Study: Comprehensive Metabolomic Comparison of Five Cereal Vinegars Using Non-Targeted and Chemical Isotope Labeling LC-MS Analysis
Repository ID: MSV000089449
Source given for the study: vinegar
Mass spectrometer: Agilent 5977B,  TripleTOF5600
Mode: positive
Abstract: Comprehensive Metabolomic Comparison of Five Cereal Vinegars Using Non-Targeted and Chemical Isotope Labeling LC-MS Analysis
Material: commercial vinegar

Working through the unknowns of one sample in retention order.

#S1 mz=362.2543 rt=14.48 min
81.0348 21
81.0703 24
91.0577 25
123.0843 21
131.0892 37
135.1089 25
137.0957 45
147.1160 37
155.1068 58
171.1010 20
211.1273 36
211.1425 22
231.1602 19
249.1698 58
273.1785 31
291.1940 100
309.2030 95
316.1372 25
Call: By mass alone: 81.0703 C6H9+, 81.0348 C5H5O+. Formula: undetermined. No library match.

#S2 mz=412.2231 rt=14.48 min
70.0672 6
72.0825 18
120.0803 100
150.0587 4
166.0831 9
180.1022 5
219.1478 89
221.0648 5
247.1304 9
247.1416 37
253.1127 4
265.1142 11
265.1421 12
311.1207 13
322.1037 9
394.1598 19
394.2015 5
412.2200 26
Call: Likely formula C23H29N3O4 ([M+H]+, ion C23H30N3O4+). This scan alone may not settle the call.
Candidates for C23H29N3O4 [M+H]+, with the chance of each: Val-Phe-Phe, CC(C)C(N)C(=O)NC(Cc1ccccc1)C(=O)NC(Cc1ccccc1)C(=O)O 20%; Phe-Val-Phe, CC(C)C(NC(=O)C(N)Cc1ccccc1)C(=O)NC(Cc1ccccc1)C(=O)O 7%; other 73%
Peaks: m/z 120.0803 C8H10N+; m/z 166.0831 C4H12N3O4+; m/z 180.1022 C10H14NO2+; m/z 265.1421 C13H19N3O3+•; m/z 412.2200 C23H30N3O4+ (precursor)

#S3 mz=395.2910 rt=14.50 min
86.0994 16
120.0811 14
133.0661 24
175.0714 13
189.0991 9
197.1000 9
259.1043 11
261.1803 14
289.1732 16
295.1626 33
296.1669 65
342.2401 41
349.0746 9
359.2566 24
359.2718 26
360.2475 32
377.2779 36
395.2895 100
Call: Best ion formula, uncertain: C22H39N2O4+. This scan alone may not settle the call.

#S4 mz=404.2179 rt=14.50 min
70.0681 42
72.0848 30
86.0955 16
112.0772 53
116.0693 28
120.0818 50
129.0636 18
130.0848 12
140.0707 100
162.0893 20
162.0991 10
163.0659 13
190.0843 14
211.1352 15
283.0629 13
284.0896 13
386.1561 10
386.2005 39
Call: Best ion formula, uncertain: C21H30N3O5+.

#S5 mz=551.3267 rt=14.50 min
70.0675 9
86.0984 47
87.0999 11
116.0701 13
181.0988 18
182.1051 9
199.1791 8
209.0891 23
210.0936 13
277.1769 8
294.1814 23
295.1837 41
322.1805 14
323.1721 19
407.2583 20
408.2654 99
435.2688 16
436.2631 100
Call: Likely formula C27H43N5O7 ([M+H]+, ion C27H44N5O7+). What was isolated is the M+1 isotope of that ion.

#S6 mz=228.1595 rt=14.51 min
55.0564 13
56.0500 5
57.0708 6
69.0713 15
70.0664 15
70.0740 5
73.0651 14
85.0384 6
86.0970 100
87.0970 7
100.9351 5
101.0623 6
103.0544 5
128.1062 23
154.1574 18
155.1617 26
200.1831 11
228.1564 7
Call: Best ion formula, uncertain: C12H22NO3+.
Peaks: m/z 56.0500 C3H6N+ loss of C9H16O3; m/z 57.0708 C4H9+ loss of C8H13NO3; m/z 70.0664 C4H8N+ loss of C8H14O3; m/z 73.0651 C4H9O+ loss of C8H13NO2; m/z 86.0970 C5H12N+ loss of C7H10O3; m/z 103.0544 C8H7+ loss of C4H15NO3; m/z 128.1062 C7H14NO+ loss of C5H8O2

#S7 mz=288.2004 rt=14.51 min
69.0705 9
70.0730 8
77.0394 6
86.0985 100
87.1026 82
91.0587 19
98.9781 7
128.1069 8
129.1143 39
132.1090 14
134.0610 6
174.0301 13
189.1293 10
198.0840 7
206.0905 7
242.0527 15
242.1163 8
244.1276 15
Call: By mass alone: 77.0394 C6H5+, 69.0705 C5H9+. Formula: undetermined. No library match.

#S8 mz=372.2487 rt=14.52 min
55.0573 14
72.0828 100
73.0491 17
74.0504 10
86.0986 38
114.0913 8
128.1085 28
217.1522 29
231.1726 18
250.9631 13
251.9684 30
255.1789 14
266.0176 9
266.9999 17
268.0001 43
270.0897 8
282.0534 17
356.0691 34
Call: By mass alone: 128.1085 C7H14NO+. Formula: undetermined. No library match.

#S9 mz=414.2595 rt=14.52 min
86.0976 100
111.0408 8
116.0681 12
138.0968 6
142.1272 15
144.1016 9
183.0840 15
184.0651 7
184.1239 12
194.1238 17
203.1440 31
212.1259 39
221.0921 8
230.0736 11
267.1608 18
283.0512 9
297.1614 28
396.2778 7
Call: By mass alone: 86.0976 C5H12N+. Possible markers: 86.0976 (leucine or isoleucine immonium). Candidate ion formulas, none certain: C20H36N3O6+ (56% of fragment height). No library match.

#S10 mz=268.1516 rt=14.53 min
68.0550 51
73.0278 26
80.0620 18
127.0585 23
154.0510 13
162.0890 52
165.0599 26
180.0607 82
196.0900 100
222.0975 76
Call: By mass alone: 73.0278 C3H5O2+. Formula: undetermined. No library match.

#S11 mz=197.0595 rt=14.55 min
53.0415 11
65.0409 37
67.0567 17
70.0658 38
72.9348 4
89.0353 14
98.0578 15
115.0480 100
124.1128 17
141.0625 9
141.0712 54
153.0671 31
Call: By mass alone: 141.0712 C11H9+, 70.0658 C4H8N+. Possible markers: 70.0658 (proline immonium). Formula: undetermined. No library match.

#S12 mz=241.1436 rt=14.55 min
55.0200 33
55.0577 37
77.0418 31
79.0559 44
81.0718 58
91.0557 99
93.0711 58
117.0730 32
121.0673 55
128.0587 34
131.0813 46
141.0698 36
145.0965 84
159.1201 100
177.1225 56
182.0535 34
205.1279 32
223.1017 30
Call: Best ion formula, uncertain: C13H21O4+. Some main peaks are unassigned, so the spectrum may be mixed.

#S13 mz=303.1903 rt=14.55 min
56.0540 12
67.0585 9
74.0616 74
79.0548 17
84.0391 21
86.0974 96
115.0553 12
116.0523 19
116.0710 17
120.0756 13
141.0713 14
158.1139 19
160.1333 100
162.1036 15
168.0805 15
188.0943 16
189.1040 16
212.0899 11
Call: Best ion formula, uncertain: C14H27N2O5+. This scan alone may not settle the call.
Peaks: m/z 79.0548 C6H7+; m/z 86.0974 C5H12N+; m/z 115.0553 C9H7+ loss of C5H20N2O5; m/z 116.0710 C5H10NO2+ loss of C9H17NO3; m/z 141.0713 C11H9+ loss of C3H18N2O5; m/z 160.1333 C8H18NO2+ loss of C6H9NO3; m/z 162.1036 C11H14O+•; m/z 188.0943 C11H12N2O+•; m/z 189.1040 C11H13N2O+ loss of C3H14O4

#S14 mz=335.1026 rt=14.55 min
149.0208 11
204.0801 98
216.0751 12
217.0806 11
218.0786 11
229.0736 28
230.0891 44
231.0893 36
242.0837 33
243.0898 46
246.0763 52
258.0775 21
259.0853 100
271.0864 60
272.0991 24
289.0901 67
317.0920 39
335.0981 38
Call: Likely formula C19H14N2O4 ([M+H]+, ion C19H15N2O4+).

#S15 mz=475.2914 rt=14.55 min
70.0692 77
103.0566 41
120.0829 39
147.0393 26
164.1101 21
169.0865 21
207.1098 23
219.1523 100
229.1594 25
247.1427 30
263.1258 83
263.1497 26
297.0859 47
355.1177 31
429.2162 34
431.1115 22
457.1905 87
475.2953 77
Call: Best ion formula, uncertain: C25H39N4O5+.

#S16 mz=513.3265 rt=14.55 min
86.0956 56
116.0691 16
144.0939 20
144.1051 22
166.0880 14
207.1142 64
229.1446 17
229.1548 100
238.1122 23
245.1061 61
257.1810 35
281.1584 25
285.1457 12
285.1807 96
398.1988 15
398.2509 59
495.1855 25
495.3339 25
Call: By mass alone: 86.0956 C5H12N+. Possible markers: 86.0956 (leucine or isoleucine immonium). Formula: undetermined. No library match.

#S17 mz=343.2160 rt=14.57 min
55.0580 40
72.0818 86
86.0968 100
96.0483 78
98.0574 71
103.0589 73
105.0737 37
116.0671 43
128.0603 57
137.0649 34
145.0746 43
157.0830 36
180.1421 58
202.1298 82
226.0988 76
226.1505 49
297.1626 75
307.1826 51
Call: By mass alone: 86.0968 C5H12N+, 72.0818 C4H10N+. Possible markers: 86.0968 (leucine or isoleucine immonium). Formula: undetermined. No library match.

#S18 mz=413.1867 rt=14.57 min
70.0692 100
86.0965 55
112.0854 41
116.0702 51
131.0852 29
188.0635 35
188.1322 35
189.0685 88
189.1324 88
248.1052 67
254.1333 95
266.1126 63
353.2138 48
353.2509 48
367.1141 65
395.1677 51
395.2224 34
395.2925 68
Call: By mass alone: 116.0702 C5H10NO2+, 86.0965 C5H12N+. Possible markers: 86.0965 (leucine or isoleucine immonium). Formula: undetermined. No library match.

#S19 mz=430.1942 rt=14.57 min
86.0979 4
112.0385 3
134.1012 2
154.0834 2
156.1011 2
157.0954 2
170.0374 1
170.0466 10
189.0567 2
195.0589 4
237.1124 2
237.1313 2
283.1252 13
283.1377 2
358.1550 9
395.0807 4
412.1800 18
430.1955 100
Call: Best ion formula, uncertain: C20H29N3NaO6+. This ion alone may not settle the call.
Peaks: m/z 112.0385 C5H6NO2+; m/z 157.0954 C5H14N2NaO2+; m/z 170.0466 C8H7N2NaO+•; m/z 237.1124 C13H17O4+ loss of C7H12N3NaO2; m/z 283.1252 C11H20N2NaO5+ loss of C9H9NO; m/z 430.1955 C20H29N3NaO6+ (precursor)

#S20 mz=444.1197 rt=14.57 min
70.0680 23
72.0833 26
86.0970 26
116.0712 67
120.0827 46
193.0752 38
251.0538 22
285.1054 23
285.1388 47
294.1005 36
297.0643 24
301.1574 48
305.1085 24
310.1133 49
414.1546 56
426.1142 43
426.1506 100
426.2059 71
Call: By mass alone: 116.0712 C5H10NO2+, 86.0970 C5H12N+. Possible markers: 86.0970 (leucine or isoleucine immonium). Formula: undetermined. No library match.

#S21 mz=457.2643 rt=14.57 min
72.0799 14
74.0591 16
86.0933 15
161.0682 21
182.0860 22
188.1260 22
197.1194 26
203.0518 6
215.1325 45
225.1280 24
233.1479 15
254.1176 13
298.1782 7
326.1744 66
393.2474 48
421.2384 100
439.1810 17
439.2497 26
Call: By mass alone: 74.0591 C3H8NO+, 72.0799 C4H10N+. Formula: undetermined. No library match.

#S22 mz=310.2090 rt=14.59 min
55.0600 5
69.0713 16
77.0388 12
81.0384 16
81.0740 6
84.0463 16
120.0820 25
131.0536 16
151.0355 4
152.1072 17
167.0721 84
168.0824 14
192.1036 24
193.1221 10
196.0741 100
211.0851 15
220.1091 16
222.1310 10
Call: By mass alone: 77.0388 C6H5+. Formula: undetermined. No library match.

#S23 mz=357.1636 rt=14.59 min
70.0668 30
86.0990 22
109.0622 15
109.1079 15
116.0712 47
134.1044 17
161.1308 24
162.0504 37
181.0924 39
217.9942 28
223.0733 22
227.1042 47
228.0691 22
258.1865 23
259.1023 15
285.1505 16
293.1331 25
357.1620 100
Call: By mass alone: 116.0712 C5H10NO2+. Formula: undetermined. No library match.

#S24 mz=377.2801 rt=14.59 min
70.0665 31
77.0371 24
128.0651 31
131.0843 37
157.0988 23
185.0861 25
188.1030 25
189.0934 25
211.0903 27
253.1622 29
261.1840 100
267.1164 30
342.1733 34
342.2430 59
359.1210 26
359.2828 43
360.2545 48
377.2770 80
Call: The ion is C22H37N2O3+.

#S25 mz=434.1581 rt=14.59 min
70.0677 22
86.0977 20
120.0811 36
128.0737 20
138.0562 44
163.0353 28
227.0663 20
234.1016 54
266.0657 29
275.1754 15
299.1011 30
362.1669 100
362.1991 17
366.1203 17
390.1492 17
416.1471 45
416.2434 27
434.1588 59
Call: Mass differences fit H2O to 416.1471. By mass alone: 138.0562 C7H8NO2+, 120.0811 C8H10N+, 86.0977 C5H12N+. Possible markers: 120.0811 (phenylalanine immonium), 86.0977 (leucine or isoleucine immonium). Candidate ion formulas, none certain: C17H28N3O8S+ (79% of fragment height). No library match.
